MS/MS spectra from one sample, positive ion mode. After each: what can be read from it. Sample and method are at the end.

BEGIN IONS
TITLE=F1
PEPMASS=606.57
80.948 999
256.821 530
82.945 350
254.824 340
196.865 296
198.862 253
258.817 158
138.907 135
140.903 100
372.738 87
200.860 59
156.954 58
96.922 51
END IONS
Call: Reads as inorganic or metal-containing ion. Confidence 0.80. It comes off at 0.6 min.

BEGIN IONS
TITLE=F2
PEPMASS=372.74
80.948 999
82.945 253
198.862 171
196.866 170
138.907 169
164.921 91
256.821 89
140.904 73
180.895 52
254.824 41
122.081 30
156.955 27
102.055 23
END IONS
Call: Reads as inorganic or metal-containing ion. Confidence 0.80. It comes off at 0.6 min.

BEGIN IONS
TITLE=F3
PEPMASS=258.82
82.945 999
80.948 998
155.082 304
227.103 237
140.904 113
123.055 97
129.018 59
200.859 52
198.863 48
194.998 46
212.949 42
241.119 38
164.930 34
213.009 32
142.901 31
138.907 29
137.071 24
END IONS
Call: Reads as inorganic or metal-containing ion. Confidence 0.80. It comes off at 0.6 min.

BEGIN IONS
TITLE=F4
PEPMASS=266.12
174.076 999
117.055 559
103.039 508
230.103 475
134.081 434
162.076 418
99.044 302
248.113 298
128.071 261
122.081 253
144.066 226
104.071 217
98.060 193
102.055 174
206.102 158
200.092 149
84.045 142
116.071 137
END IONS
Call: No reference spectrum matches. No formula scored well. Low-mass fragments fit 128.071 C6H10NO2+, 122.081 C4H12NO3+, 116.071 C5H10NO2+, 104.071 C4H10NO2+, 102.055 C4H8NO2+, 99.044 C5H7O2+, 98.060 C5H8NO+, 84.045 C4H6NO+. It comes off at 0.7 min.

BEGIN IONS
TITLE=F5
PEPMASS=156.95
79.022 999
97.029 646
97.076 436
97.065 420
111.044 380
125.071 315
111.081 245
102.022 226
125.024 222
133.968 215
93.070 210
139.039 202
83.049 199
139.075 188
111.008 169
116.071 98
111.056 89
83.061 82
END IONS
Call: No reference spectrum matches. No formula scored well. It comes off at 0.7 min.

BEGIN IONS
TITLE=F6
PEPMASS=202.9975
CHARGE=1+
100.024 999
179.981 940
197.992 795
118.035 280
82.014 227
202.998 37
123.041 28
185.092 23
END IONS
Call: Likely magnesium adduct ion: MgC4H7N2O4S+. Confidence 0.50. It comes off at 0.7 min.

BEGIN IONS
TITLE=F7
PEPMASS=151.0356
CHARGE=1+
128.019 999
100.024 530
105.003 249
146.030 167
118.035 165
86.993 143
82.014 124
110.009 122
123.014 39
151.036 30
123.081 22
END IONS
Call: Likely magnesium adduct ion: MgC5H7N2O2+. Confidence 0.79. It comes off at 0.8 min.

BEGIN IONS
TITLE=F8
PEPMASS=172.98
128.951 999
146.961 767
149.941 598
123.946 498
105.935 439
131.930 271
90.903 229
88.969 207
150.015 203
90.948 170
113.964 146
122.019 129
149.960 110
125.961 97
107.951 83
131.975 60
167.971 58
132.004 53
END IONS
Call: Reads as inorganic or metal-containing ion. Confidence 0.80. It comes off at 0.8 min.

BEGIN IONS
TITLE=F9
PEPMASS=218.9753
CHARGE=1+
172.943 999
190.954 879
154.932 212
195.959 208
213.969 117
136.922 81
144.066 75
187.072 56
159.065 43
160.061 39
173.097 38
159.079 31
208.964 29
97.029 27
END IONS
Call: Reads as inorganic or metal-containing ion. Confidence 0.80. It comes off at 0.8 min.

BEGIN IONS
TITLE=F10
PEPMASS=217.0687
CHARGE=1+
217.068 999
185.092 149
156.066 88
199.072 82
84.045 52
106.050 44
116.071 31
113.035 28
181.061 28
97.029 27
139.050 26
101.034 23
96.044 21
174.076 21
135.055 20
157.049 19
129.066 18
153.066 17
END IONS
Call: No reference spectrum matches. No formula scored well. Low-mass fragments fit 153.066 C7H9N2O2+, 139.050 C6H7N2O2+, 113.035 C4H5N2O2+, 106.050 C3H8NO3+, 101.034 C3H5N2O2+, 96.044 C5H6NO+, 84.045 C4H6NO+. Possible markers: 84.045 (glutamate or glutamine fragment). It comes off at 0.8 min.

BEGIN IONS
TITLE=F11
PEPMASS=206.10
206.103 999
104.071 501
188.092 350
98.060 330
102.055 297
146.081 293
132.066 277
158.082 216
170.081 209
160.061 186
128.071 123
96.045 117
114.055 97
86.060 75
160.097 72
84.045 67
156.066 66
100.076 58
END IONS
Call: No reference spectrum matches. No formula scored well. Low-mass fragments fit 160.061 C6H10NO4+, 132.066 C5H10NO3+. It comes off at 0.8 min.

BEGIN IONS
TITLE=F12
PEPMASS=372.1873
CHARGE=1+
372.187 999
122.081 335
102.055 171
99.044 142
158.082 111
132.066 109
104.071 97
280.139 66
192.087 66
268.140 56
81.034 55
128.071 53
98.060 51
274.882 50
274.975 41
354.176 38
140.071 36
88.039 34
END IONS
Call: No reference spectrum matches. No formula scored well. Low-mass fragments fit 158.082 C7H12NO3+, 140.071 C7H10NO2+, 132.066 C5H10NO3+, 128.071 C6H10NO2+, 122.081 C4H12NO3+, 104.071 C4H10NO2+, 102.055 C4H8NO2+, 99.044 C5H7O2+, 98.060 C5H8NO+, 88.039 C3H6NO2+, 81.034 C5H5O+. It comes off at 0.9 min.

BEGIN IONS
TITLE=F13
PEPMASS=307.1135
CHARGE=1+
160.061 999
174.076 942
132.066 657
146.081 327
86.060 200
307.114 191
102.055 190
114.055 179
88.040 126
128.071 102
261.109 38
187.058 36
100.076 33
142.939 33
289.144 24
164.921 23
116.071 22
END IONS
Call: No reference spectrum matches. No formula scored well. Low-mass fragments fit 174.076 C7H12NO4+, 160.061 C6H10NO4+, 146.081 C6H12NO3+, 132.066 C5H10NO3+, 128.071 C6H10NO2+, 114.055 C5H8NO2+, 102.055 C4H8NO2+, 88.040 C3H6NO2+, 86.060 C4H8NO+. It comes off at 0.9 min.

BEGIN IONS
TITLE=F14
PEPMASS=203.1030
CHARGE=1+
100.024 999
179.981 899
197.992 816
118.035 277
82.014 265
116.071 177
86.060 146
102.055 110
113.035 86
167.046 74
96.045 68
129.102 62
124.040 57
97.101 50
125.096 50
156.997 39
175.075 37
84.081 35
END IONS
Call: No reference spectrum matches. No formula scored well. Low-mass fragments fit 129.102 C6H13N2O+, 116.071 C5H10NO2+, 113.035 C4H5N2O2+, 102.055 C4H8NO2+, 96.045 C5H6NO+, 86.060 C4H8NO+. It comes off at 0.9 min.

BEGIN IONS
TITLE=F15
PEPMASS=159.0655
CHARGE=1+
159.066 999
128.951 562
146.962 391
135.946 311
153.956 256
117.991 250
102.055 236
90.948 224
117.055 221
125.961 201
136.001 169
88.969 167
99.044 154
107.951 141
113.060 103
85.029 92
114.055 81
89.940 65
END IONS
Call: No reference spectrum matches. No formula scored well. Low-mass fragments fit 117.055 C5H9O3+, 114.055 C5H8NO2+, 113.060 C6H9O2+, 102.055 C4H8NO2+, 99.044 C5H7O2+, 85.029 C4H5O2+. It comes off at 0.9 min.

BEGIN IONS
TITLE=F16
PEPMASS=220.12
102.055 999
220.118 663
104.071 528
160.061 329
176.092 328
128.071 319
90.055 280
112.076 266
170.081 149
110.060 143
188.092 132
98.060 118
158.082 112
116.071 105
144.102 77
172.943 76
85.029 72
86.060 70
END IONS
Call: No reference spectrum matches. No formula scored well. Low-mass fragments fit 160.061 C6H10NO4+, 158.082 C7H12NO3+, 144.102 C7H14NO2+, 128.071 C6H10NO2+, 116.071 C5H10NO2+, 112.076 C6H10NO+, 104.071 C4H10NO2+, 102.055 C4H8NO2+, 98.060 C5H8NO+, 90.055 C3H8NO2+, 86.060 C4H8NO+, 85.029 C4H5O2+. It comes off at 0.9 min.

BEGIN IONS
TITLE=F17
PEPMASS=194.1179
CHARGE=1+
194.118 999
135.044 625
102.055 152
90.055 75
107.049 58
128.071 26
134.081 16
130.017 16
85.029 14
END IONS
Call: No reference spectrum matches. No formula scored well. Low-mass fragments fit 107.049 C7H7O+, 102.055 C4H8NO2+, 90.055 C3H8NO2+. It comes off at 0.9 min.

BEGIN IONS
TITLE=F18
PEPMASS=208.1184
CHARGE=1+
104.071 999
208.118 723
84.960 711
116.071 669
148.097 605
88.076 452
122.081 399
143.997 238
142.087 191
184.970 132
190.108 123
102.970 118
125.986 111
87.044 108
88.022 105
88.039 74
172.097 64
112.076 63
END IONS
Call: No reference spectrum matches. No formula scored well. Low-mass fragments fit 148.097 C6H14NO3+, 142.087 C7H12NO2+, 122.081 C4H12NO3+, 116.071 C5H10NO2+, 104.071 C4H10NO2+, 88.076 C4H10NO+, 88.039 C3H6NO2+, 87.044 C4H7O2+. It comes off at 0.9 min.

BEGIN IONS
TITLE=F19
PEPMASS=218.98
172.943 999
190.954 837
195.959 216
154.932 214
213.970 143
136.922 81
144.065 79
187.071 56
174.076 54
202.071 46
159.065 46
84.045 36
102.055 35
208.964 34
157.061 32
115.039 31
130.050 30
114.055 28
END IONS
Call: Reads as inorganic or metal-containing ion. Confidence 0.80. It comes off at 1.0 min.

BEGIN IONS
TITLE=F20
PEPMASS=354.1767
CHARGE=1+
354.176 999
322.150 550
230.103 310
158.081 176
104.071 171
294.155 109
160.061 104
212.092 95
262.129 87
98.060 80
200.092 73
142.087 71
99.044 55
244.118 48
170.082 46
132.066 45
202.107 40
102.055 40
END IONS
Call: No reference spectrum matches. No formula scored well. Low-mass fragments fit 160.061 C6H10NO4+, 158.081 C7H12NO3+, 142.087 C7H12NO2+, 132.066 C5H10NO3+, 104.071 C4H10NO2+, 102.055 C4H8NO2+, 99.044 C5H7O2+, 98.060 C5H8NO+. It comes off at 1.0 min.

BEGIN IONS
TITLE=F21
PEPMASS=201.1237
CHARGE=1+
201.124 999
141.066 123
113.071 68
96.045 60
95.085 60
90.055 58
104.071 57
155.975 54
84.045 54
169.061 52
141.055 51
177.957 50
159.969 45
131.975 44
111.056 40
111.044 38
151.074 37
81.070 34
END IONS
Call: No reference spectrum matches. No formula scored well. Low-mass fragments fit 141.066 C6H9N2O2+, 141.055 C7H9O3+, 113.071 C5H9N2O+, 111.056 C5H7N2O+, 111.044 C6H7O2+, 104.071 C4H10NO2+, 96.045 C5H6NO+, 95.085 C7H11+, 90.055 C3H8NO2+, 84.045 C4H6NO+, 81.070 C6H9+. Possible markers: 84.045 (glutamate or glutamine fragment). It comes off at 1.0 min.

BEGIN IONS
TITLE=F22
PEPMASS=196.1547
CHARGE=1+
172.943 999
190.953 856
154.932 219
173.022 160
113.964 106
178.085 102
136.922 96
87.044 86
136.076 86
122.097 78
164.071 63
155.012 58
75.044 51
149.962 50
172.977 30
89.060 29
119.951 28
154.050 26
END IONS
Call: Reads as inorganic or metal-containing ion. Confidence 0.80. It comes off at 1.0 min.

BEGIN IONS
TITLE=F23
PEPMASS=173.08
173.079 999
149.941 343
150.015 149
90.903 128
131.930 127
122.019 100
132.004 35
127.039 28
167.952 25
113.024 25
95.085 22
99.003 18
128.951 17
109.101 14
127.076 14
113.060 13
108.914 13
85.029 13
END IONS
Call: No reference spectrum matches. No formula scored well. Low-mass fragments fit 127.039 C6H7O3+, 113.024 C5H5O3+, 95.085 C7H11+. It comes off at 1.0 min.

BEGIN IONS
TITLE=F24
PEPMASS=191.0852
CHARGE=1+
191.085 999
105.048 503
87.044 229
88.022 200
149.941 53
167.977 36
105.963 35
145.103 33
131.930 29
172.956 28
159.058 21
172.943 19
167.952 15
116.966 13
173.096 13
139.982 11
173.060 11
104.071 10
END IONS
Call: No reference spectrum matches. No formula scored well. Low-mass fragments fit 87.044 C4H7O2+. It comes off at 1.0 min.

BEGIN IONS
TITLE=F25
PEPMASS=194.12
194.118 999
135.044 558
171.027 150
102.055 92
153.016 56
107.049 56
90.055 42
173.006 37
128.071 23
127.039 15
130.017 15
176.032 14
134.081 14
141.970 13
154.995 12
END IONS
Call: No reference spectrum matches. No formula scored well. Low-mass fragments fit 90.055 C3H8NO2+. It comes off at 1.0 min.

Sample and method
Source given for the study: environmental samples
Acquired on: Q Exactive
Setting: coral reef, Moorea
Extract: solid-phase extraction (PPL)
Material: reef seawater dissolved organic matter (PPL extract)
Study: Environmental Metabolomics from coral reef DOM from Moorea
